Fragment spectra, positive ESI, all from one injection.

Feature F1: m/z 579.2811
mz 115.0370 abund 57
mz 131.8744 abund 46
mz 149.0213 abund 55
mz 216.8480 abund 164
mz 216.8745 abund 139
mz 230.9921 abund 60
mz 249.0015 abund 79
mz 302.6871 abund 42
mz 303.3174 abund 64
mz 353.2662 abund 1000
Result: Ion formula probably C25H48NaO11S+. Elutes at 13.4 min.

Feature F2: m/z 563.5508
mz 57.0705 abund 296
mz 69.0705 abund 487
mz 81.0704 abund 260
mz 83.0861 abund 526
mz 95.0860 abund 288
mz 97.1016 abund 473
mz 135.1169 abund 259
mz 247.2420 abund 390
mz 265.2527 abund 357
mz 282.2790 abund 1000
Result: Ion formula C36H71N2O2+; adduct and structure open. Class: Fatty Acyls. Elutes at 12.6 min.
Peak formulas, by exact mass: m/z 265.2527 C18H33O+; m/z 247.2420 C18H31+; m/z 135.1169 C10H15+; m/z 97.1016 C7H13+; m/z 95.0860 C7H11+; m/z 83.0861 C6H11+; m/z 81.0704 C6H9+; m/z 69.0705 C5H9+; m/z 57.0705 C4H9+

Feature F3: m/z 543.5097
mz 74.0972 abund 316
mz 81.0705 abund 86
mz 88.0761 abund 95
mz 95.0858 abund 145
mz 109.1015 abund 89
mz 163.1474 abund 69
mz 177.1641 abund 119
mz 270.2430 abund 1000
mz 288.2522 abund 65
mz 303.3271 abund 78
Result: Ion formula probably C32H67N2O4+. Elutes at 14.3 min.
Chance of each structure for C32H63NO4 [M+NH4]+: 0.23 [(2S)-1-(12-aminododecanoyloxy)butan-2-yl] hexadecanoate, CCCCCCCCCCCCCCCC(=O)OC(CC)COC(=O)CCCCCCCCCCCN; 0.77 not listed
Peak formulas, by exact mass: m/z 270.2430 C16H32NO2+; m/z 177.1641 C13H21+; m/z 109.1015 C8H13+; m/z 95.0858 C7H11+; m/z 88.0761 C4H10NO+; m/z 81.0705 C6H9+; m/z 74.0972 C4H12N+

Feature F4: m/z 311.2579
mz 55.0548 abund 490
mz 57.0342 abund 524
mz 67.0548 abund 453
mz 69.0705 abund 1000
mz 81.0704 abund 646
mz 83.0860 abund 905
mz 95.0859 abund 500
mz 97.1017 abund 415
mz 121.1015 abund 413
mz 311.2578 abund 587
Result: Ion C19H35O3+, likely [M+H-H2O]+ of C19H36O4; structure open. Class: Glycerolipids. Elutes at 14.4 min.
Peak formulas, by exact mass: m/z 311.2578 C19H35O3+ precursor; m/z 121.1015 C9H13+; m/z 97.1017 C7H13+; m/z 95.0859 C7H11+; m/z 83.0860 C6H11+; m/z 81.0704 C6H9+; m/z 69.0705 C5H9+; m/z 67.0548 C5H7+; m/z 57.0342 C3H5O+; m/z 55.0548 C4H7+

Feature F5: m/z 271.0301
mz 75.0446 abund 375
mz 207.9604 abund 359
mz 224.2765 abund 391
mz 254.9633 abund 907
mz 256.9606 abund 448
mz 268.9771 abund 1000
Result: Reads as inorganic or metal-containing ion. Elutes at 17.5 min.

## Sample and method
Sample origin: Desmonostoc sp. PCC 7906
Mass spectrometer: Q Exactive HF
Study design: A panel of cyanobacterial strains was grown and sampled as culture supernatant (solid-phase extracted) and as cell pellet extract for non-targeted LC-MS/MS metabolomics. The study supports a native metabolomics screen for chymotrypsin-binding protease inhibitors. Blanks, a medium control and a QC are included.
Extract: methanol-water (4:1)
Method: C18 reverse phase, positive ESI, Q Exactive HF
Material: cell pellet
Study: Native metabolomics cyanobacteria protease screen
Keywords: Native metabolomics, Cyanobacteria, Protease, Inhibitor
MassIVE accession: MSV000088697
